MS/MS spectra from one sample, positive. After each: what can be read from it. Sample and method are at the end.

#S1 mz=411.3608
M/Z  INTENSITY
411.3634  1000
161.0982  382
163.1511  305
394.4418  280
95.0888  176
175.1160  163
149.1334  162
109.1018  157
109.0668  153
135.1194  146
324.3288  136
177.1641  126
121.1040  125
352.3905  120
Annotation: Composition C29H47O+; not identified further. Eluted at 9.6 min.

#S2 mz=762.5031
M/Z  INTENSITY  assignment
164.0096  1000  C2H8NNaO4P+
621.4862  699  C39H66NaO4+
101.0719  547
599.5031  540
120.9684  403  C2H2O4P+
719.4525  386  C38H67NNaO8P+•
184.0745  301
439.2192  245
622.4843  233
263.2328  183
600.4977  173
149.1315  110
102.1277  93  C6H16N+
123.1099  92
Annotation: Tentative composition C41H74NNaO8P+. Estimated probability 0.75. Eluted at 10.2 min.

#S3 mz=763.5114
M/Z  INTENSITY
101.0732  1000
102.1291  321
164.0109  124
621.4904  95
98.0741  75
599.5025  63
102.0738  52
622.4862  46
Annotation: Tentative composition C41H74NNaO8P+. What was isolated is the M+1 isotope of that ion. Eluted at 10.2 min.

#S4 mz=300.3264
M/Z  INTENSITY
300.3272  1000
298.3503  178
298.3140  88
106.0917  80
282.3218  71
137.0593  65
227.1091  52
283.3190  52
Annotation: Tentative composition C19H42NO+. Eluted at 11.0 min.

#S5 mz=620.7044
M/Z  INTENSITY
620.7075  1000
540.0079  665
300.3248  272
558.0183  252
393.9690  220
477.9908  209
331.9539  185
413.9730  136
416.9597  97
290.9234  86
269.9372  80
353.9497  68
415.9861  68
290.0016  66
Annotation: Likely inorganic or metal-containing ion. This scan alone may not settle the call. Estimated probability 0.78. Eluted at 11.5 min.

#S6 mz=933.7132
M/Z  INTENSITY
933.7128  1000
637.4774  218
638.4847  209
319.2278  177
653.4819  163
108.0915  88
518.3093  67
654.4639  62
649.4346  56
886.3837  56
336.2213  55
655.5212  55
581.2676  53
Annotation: Tentative composition C57H98NaO8+. This scan alone may not settle the call. Eluted at 11.9 min.

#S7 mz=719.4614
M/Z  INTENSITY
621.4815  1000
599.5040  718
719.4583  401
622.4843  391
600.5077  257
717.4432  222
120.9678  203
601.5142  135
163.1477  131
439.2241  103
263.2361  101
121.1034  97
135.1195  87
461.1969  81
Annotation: Composition C39H69NaO8P+; not identified further. Eluted at 12.0 min.

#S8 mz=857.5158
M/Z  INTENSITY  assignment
283.0245  1000
284.0325  120  C15H8O6+•
226.9590  103  C4H4O9P+
575.5161  101
597.5026  41
Annotation: Likely the lipid PI 34:2 (C43H79O13P, [M+Na]+). Estimated probability 0.75. Eluted at 12.2 min.

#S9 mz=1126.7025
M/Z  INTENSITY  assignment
445.0709  1000
283.0164  407
1126.7004  324  C54H106NNaO19P+ precursor
964.6564  233
704.6161  183
446.0745  169
965.6550  143
705.6170  96  C41H86O6P+
226.9591  80  C4H4O9P+
966.6503  54
706.6057  50
Annotation: Tentative composition C54H106NNaO19P+. Estimated probability 0.81. Eluted at 12.3 min.
Possible structures for C54H106NO19P [M+Na]+ (probability): MIPC-D (C24), CCCCCCCCCCCCCCCCCCCCCC(O)C(O)C(=O)NC(COP(=O)(O)OC1C(O)C(O)C(O)C(O)C1OC1OC(CO)C(O)C(O)C1O)C(O)C(O)CCCCCCCCCCCCCC 0.12 | not listed 0.88

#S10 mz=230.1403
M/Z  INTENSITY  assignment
230.1395  1000  C12H16N5+ precursor
148.0877  392  C8H10N3+ loss of C4H6N2
149.0831  256  C7H9N4+ loss of C5H7N
124.0892  240
107.0608  163  C6H7N2+
189.1124  122
172.0887  111  C10H10N3+ loss of C2H6N2
190.1106  75  C9H12N5+ loss of C3H4
173.0811  70
150.0874  40
108.0688  37
96.0576  28
175.1001  25
214.1142  25
Annotation: Tentative composition C12H16N5+. The call may need more than this one scan. Estimated probability 0.79. Eluted at 12.3 min.

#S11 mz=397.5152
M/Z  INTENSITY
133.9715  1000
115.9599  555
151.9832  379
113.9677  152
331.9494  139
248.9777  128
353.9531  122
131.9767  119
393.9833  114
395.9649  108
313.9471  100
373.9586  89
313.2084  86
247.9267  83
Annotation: Likely inorganic or metal-containing ion. Estimated probability 0.80. Eluted at 12.9 min.

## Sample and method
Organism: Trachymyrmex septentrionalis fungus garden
MS platform: maXis
Run details: material: fungus garden; extract: dichloromethane:methanol 2:1; method: C18 reversed phase, ESI positive, maXis Q-TOF
Title: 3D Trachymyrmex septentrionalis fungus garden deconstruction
Keywords: Trachymyrmex septentrionalis, Fungus garden
